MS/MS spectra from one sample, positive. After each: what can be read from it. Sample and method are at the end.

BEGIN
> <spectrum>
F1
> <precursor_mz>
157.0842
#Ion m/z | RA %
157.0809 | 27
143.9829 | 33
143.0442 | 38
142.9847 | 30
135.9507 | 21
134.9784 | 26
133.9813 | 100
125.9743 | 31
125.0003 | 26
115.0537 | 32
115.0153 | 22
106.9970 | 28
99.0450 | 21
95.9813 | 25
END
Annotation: By mass alone: 99.0450 C5H7O2+. Observed at 1.2 min.

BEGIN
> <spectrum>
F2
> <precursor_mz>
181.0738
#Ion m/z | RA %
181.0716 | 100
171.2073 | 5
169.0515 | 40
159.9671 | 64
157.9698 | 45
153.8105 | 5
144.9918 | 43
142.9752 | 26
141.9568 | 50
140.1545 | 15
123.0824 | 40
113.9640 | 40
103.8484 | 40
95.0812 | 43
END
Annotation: Ion formula probably C7H9N4O2+. This spectrum alone may not be enough to confirm it. Much of the strong signal is not assigned to this ion. Observed at 1.2 min.

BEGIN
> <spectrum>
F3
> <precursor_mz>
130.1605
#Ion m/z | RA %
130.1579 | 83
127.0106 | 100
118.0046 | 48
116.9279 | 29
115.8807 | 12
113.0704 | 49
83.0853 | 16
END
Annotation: Ion formula probably C8H20N+. Much of the strong signal is not assigned to this ion. Observed at 1.2 min.

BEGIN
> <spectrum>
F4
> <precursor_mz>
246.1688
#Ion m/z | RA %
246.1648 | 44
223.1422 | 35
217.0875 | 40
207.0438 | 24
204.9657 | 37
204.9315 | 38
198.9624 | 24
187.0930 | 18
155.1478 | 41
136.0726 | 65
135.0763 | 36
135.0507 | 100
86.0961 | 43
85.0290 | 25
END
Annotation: Mass differences fit C3H9N to 187.0930. By mass alone: 86.0961 C5H12N+, 85.0290 C4H5O2+. Observed at 1.8 min.

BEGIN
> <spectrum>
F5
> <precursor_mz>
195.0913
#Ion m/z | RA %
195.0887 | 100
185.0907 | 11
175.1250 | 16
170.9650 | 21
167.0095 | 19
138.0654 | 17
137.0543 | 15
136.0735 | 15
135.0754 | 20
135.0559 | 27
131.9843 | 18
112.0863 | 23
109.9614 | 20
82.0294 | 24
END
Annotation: No confident match or formula. Observed at 2.1 min.

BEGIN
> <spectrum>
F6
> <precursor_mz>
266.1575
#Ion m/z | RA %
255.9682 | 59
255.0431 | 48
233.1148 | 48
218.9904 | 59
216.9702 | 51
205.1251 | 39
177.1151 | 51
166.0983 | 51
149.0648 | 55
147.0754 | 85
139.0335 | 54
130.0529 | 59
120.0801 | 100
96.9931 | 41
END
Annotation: By mass alone: 120.0801 C8H10N+. Observed at 2.3 min.

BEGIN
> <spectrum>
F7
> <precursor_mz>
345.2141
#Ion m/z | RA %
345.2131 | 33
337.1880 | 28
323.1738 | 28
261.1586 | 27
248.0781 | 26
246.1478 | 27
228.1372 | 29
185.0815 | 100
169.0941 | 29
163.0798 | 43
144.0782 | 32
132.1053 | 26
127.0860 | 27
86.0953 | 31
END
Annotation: By mass alone: 86.0953 C5H12N+. Observed at 2.4 min.

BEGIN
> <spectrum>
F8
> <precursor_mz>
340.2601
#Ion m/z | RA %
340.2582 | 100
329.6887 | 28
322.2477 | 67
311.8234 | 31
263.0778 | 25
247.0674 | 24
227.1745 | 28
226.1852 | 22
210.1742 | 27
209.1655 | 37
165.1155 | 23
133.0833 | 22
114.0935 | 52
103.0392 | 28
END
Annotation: Mass differences fit H2O to 322.2477. By mass alone: 103.0392 C4H7O3+. Observed at 2.5 min.

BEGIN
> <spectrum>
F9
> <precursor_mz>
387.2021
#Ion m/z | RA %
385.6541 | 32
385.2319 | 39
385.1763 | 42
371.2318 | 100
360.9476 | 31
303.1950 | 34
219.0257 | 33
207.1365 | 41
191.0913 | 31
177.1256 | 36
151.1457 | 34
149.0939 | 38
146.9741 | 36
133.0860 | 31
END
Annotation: Mass differences fit C6H12O6 to 207.1365. Observed at 2.6 min.

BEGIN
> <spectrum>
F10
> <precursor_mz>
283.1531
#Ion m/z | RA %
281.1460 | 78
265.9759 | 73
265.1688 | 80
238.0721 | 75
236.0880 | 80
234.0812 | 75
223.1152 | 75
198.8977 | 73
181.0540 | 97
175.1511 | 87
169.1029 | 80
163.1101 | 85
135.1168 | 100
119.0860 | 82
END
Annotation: By mass alone: 135.1168 C10H15+, 119.0860 C9H11+. Observed at 2.7 min.

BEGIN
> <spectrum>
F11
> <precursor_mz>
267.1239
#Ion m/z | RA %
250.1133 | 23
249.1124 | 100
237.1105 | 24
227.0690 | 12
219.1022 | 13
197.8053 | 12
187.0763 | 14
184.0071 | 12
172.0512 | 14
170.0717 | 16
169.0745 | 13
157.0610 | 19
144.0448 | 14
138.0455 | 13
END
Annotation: Ion formula probably C14H19O5+. Another ion of the same compound would help confirm this. Observed at 2.8 min.

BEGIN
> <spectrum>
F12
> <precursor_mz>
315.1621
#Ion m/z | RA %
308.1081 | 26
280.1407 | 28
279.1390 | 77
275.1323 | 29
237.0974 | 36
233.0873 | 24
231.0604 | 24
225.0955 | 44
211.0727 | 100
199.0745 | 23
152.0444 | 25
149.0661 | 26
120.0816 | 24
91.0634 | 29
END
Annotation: Mass differences fit 2 H2O to 279.1390. By mass alone: 120.0816 C8H10N+. Observed at 2.8 min.

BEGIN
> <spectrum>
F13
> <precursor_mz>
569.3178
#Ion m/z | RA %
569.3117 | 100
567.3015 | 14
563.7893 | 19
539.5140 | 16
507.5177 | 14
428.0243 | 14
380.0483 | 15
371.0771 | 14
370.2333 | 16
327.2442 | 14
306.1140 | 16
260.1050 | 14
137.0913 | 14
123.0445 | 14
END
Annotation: Ion formula probably C24H50NaO13+. Another ion of the same compound would help confirm this. Much of the strong signal is not assigned to this ion. Observed at 2.9 min.

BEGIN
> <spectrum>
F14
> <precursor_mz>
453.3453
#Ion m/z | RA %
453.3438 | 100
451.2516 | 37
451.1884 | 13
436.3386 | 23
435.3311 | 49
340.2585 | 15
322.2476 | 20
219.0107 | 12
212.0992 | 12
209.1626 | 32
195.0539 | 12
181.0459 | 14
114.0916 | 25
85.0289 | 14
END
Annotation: Mass differences fit H2O to 435.3311. By mass alone: 85.0289 C4H5O2+. Observed at 2.9 min.

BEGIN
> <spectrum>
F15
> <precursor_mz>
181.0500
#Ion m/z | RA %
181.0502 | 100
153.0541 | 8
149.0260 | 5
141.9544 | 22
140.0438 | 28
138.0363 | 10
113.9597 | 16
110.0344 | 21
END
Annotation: Ion formula probably C9H9O4+. Possibly formed in the source. Observed at 3.0 min.

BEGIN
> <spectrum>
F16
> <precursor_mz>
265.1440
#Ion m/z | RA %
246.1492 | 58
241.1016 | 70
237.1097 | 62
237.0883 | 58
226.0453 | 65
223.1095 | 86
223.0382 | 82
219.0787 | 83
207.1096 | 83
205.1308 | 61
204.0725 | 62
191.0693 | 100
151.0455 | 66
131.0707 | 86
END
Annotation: Mass differences fit C2H4 to 237.1097. By mass alone: 131.0707 C6H11O3+. Observed at 3.0 min.

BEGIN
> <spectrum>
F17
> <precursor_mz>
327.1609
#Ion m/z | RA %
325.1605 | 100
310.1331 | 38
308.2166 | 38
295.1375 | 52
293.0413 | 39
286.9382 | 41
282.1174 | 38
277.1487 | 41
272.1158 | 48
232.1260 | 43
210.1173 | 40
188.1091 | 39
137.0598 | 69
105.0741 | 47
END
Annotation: Ion formula probably C20H23O4+. Another ion of the same compound would help confirm this. Much of the strong signal is not assigned to this ion. Observed at 3.1 min.

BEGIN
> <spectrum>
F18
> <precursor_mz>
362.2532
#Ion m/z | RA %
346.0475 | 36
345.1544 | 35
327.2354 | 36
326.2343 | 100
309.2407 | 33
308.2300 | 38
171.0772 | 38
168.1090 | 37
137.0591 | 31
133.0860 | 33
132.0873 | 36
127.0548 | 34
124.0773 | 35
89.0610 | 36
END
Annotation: By mass alone: 127.0548 C10H7+. Observed at 3.3 min.

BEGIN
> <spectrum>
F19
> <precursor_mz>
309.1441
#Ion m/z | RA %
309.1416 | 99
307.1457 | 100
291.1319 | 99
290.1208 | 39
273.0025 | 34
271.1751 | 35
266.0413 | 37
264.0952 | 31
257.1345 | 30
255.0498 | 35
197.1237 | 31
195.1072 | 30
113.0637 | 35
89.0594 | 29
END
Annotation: Mass differences fit H2O to 291.1319. By mass alone: 89.0594 C4H9O2+. Observed at 3.3 min.

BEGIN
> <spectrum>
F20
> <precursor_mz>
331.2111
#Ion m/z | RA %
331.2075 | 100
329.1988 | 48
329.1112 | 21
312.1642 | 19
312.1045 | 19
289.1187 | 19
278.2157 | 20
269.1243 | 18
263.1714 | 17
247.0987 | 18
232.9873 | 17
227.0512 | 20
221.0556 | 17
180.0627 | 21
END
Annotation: Not annotated. Observed at 3.5 min.

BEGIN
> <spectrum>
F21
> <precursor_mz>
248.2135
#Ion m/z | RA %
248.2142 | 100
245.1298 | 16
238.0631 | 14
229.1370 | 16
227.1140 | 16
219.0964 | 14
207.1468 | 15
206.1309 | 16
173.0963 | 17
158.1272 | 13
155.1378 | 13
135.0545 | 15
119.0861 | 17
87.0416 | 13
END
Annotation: By mass alone: 119.0861 C9H11+. Observed at 3.6 min.

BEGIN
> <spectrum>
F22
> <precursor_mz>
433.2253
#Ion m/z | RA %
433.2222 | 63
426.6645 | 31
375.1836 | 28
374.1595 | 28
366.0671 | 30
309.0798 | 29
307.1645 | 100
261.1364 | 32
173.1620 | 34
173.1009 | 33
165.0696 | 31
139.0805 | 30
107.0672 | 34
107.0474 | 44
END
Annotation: Not annotated. Observed at 3.7 min.

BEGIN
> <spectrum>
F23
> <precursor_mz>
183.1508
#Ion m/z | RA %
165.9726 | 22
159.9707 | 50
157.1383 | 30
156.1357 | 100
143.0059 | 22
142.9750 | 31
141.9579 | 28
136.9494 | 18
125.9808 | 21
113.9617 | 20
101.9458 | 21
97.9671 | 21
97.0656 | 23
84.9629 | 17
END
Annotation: Ion formula probably C10H19N2O+. This spectrum alone may not be enough to confirm it. Much of the strong signal is not assigned to this ion. Observed at 3.9 min.

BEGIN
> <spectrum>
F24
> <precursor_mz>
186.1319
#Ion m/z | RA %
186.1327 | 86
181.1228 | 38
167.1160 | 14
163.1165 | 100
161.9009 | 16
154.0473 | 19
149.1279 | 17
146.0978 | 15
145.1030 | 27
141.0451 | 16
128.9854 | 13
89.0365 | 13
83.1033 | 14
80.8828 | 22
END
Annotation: By mass alone: 149.1279 C6H17N2O2+. Observed at 4.0 min.

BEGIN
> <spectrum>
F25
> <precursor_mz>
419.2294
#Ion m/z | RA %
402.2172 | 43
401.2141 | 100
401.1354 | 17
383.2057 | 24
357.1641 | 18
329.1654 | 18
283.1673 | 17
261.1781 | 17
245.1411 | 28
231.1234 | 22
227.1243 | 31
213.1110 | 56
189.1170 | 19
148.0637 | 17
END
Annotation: Mass differences fit H2O to 401.2141, 2 H2O to 383.2057. Observed at 4.2 min.

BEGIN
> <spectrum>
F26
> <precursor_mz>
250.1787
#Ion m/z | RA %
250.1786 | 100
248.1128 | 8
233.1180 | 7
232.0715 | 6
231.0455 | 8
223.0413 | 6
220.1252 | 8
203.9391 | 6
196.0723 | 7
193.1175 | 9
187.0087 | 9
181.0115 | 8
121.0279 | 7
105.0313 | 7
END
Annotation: Ion formula probably C13H25NNaO2+. Another ion of the same compound would help confirm this. Observed at 4.5 min.

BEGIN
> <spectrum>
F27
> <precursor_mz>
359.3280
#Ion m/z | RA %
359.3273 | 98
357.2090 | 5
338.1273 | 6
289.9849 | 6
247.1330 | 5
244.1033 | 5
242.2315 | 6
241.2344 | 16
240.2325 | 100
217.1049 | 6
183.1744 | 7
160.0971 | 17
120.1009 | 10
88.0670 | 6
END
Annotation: Tentatively CCCCCCCCCCCC(=O)NCCC[N+](C)(C)CC(O)CO or a related isomer (C20H43N2O3, [M]+). A better scan would help confirm this. Observed at 4.6 min.
Assigned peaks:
120.1009 = C5H14NO2+
160.0971 = C7H14NO3+
183.1744 = C12H23O+
240.2325 = C15H30NO+
359.3273 = C20H43N2O3+ precursor
Ranked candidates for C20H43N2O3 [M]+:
CCCCCCCCCCCC(=O)NCCC[N+](C)(C)CC(O)CO (0.60)
something else (0.40)

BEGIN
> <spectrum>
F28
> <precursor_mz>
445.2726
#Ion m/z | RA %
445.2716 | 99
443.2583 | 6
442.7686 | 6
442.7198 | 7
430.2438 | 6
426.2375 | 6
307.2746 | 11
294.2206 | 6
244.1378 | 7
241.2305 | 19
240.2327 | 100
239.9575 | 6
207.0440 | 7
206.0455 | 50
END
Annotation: Formula candidates: C25H37N2O5+ 0.08. Observed at 4.7 min.

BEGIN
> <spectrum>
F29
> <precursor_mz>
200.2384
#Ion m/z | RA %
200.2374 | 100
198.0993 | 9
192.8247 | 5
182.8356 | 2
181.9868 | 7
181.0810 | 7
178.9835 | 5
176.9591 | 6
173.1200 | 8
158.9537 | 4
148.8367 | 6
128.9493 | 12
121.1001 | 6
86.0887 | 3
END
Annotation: Ion formula probably C13H30N+. A better scan would help confirm this. Observed at 4.9 min.

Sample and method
Source: Homo sapiens
MS platform: maXis
Study design: Skin molecules were sampled by swabbing the hands of volunteers and their mobile phones to test whether traces of a person can be detected on objects. Runs cover several hand samples per volunteer plus one phone sample.
Extract: ethanol-water (1:1)
Method: C18 reverse phase, ESI positive, maXis
Clinical group: healthy
Material: hand skin swab
Study: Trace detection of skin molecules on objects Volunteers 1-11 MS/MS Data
